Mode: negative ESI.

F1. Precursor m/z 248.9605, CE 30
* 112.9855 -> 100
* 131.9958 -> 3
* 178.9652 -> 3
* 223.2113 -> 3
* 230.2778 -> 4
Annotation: Reads as inorganic or metal-containing ion. (p = 0.65). Eluted at 4.8 min.

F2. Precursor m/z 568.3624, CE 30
* 242.0797 -> 3
* 283.2645 -> 100 (C18H35O2-)
* 508.3413 -> 8 (C25H51NO7P- loss of C2H4O2)
Annotation: Probably LPC 18:0, C26H54NO7P, as [M+HCOO]-. (p = 0.72). Eluted at 4.8 min.

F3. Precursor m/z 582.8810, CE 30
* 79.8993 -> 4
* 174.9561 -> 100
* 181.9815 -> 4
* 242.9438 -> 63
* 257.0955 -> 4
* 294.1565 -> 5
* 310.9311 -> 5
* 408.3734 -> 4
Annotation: Reads as inorganic or metal-containing ion. (p = 0.80). Eluted at 4.8 min.

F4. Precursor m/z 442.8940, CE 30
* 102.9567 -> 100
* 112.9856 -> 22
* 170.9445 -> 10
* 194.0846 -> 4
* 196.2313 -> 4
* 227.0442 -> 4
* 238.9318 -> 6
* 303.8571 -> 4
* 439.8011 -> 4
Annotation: Reads as inorganic or metal-containing ion. (p = 0.80). Eluted at 4.8 min.

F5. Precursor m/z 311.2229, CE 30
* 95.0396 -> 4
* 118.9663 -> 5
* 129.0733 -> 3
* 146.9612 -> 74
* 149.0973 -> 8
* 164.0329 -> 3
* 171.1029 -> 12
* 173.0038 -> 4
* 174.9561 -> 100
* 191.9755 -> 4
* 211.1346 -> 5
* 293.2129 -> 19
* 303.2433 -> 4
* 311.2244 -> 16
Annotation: Best ion formula, uncertain: C18H31O4-. Much of the strong signal is not assigned to this ion. The spectrum may be mixed. Eluted at 4.8 min.

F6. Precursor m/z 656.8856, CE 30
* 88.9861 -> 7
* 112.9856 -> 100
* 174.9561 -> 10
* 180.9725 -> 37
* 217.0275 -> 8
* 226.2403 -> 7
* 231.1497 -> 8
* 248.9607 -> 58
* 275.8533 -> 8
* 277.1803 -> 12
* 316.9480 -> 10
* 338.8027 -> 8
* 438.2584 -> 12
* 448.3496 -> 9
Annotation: Reads as inorganic or metal-containing ion. (p = 0.80). Eluted at 4.8 min.

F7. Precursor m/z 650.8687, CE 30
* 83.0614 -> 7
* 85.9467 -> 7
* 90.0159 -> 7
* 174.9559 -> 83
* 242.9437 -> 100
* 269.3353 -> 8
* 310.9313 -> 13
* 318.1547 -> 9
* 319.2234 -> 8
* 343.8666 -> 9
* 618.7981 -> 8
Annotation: Reads as inorganic or metal-containing ion. A better scan would help confirm this. (p = 0.78). Eluted at 4.8 min.

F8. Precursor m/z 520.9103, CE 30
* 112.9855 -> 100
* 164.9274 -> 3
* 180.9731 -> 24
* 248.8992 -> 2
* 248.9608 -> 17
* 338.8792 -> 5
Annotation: Reads as inorganic or metal-containing ion. (p = 0.80). Eluted at 4.8 min.

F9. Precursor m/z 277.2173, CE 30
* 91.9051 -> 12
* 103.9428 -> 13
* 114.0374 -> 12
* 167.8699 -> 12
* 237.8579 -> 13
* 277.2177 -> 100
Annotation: Best ion formula, uncertain: C18H29O2-. Eluted at 4.8 min.

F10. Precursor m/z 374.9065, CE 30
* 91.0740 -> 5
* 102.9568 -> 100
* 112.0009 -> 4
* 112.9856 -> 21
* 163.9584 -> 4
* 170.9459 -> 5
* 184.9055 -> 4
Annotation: Reads as salt cluster ion (C5H5O10ClNa5-). (p = 0.97). Eluted at 4.8 min.

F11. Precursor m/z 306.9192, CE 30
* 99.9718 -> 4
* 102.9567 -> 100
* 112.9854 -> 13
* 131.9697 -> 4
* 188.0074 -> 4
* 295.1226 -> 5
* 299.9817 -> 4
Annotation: Reads as inorganic or metal-containing ion. (p = 0.65). Eluted at 4.8 min.

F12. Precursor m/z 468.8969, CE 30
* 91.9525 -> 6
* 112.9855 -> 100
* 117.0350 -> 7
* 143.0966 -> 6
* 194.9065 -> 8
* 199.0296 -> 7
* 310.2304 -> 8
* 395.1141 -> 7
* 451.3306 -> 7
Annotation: Reads as inorganic or metal-containing ion. A better scan would help confirm this. (p = 0.78). Eluted at 4.8 min.

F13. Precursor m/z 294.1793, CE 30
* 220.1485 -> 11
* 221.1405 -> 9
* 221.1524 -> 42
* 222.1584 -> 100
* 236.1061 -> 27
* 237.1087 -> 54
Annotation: Ion formula C17H25O4-; adduct and structure open. What was isolated is the M+1 isotope of that ion. Eluted at 4.8 min.

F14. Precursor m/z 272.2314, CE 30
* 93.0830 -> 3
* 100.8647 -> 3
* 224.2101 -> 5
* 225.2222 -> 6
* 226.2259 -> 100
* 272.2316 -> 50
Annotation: Ion formula C16H31O3-; adduct and structure open. What was isolated is the M+1 isotope of that ion. Eluted at 4.8 min.

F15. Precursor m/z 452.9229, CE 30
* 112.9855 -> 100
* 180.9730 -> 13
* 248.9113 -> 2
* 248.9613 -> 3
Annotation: Reads as inorganic or metal-containing ion. (p = 0.80). Eluted at 4.8 min.

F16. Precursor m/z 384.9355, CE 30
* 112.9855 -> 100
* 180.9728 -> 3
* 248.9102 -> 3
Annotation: Reads as salt cluster ion (C6O6F9Na2-). (p = 0.94). Eluted at 4.8 min.

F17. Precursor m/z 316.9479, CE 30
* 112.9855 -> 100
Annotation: Reads as inorganic or metal-containing ion. A better scan would help confirm this. (p = 0.78). Eluted at 4.8 min.

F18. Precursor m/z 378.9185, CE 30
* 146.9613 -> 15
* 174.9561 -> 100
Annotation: Reads as inorganic or metal-containing ion. A better scan would help confirm this. (p = 0.78). Eluted at 4.8 min.

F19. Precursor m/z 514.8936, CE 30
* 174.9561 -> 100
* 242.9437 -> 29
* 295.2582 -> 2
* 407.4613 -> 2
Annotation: Reads as inorganic or metal-containing ion. (p = 0.65). Eluted at 4.8 min.

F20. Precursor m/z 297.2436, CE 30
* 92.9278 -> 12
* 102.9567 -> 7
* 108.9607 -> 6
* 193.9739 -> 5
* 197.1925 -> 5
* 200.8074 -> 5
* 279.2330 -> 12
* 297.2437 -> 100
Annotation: Ion formula C18H33O3-; adduct and structure open. Eluted at 4.8 min.

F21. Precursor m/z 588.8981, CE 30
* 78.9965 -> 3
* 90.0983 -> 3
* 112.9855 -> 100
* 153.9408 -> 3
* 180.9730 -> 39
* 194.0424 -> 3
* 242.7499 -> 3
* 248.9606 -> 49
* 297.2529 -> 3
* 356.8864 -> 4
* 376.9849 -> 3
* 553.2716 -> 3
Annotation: Reads as inorganic or metal-containing ion. (p = 0.80). Eluted at 4.8 min.

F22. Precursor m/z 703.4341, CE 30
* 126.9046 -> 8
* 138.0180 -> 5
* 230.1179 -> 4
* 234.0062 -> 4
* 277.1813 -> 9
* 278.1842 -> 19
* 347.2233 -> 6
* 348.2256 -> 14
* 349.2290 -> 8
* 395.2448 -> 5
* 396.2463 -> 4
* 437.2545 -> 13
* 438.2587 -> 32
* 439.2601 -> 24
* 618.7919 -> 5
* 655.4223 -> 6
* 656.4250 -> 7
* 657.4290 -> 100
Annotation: Best ion formula, uncertain: C40H61O10-. What was isolated is the M+2 isotope of that ion. Eluted at 4.8 min.

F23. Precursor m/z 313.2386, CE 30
* 75.0085 -> 23 (C2H3O3-)
* 126.9049 -> 23
* 129.0918 -> 16 (C7H13O2-)
* 145.9530 -> 11
* 171.1032 -> 14 (C9H15O3-)
* 183.1391 -> 51 (C11H19O2-)
* 201.1131 -> 46 (C10H17O4-)
* 255.0586 -> 12
* 255.2332 -> 21 (C16H31O2- loss of C2H2O2)
* 280.2296 -> 12
* 290.1451 -> 11
* 295.2275 -> 18 (C18H31O3- loss of H2O)
* 303.7208 -> 11
* 309.0870 -> 11
* 313.2390 -> 100 (C18H33O4- precursor)
Annotation: Probably FA 18:1;O2, C18H34O4, as [M-H]-. (p = 0.75). Eluted at 4.8 min.

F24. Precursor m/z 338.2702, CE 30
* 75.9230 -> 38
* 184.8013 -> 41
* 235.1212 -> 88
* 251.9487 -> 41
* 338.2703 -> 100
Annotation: Best ion formula, uncertain: C20H36NO3-. Much of the strong signal is not assigned to this ion. Eluted at 4.8 min.

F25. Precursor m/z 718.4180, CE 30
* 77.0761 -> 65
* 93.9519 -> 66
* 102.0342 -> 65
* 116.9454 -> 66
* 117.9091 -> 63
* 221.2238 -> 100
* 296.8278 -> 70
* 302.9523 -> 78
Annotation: Best ion formula, uncertain: C40H56N5O7-. Much of the strong signal is not assigned to this ion. Eluted at 4.9 min.

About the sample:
Species: Helicoverpa armigera
Mass spectrometer: Thermo Fusion Tribrid Orbitrap
Medium: artificial diet
Time: mid response (12-24 h)
Treatment: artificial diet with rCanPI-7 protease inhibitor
Material: whole larvae
Method: negative mode
Run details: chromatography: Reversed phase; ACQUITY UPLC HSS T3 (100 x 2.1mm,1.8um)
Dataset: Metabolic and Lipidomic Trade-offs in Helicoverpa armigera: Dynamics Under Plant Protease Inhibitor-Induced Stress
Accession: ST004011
